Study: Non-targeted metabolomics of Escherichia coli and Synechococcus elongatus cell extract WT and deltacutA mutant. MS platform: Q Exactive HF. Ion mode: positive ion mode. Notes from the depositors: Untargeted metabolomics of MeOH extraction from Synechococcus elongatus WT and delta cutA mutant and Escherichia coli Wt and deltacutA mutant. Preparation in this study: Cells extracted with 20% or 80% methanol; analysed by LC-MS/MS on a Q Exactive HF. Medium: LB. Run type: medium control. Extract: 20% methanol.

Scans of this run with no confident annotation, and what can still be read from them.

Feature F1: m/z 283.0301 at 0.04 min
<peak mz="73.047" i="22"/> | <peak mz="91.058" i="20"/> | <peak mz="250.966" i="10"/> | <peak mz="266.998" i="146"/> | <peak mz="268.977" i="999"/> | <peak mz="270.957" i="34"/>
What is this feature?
Reads as inorganic or metal-containing ion. (p = 0.80)

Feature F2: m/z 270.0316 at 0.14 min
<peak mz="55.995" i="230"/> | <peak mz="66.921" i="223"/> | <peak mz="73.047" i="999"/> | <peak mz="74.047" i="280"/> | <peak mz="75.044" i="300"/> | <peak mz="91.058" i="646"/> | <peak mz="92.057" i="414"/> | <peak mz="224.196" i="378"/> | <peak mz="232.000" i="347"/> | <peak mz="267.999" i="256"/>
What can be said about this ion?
Reads as siloxane background ion. A better scan would help confirm this. (p = 0.93)

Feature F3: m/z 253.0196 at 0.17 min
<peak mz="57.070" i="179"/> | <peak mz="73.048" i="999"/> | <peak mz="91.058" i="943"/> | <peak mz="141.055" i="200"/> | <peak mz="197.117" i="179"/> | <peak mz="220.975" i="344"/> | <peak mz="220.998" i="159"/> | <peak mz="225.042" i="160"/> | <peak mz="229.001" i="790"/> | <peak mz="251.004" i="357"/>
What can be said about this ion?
Reads as iron adduct ion (FeC7H17O4S+). (p = 0.92)
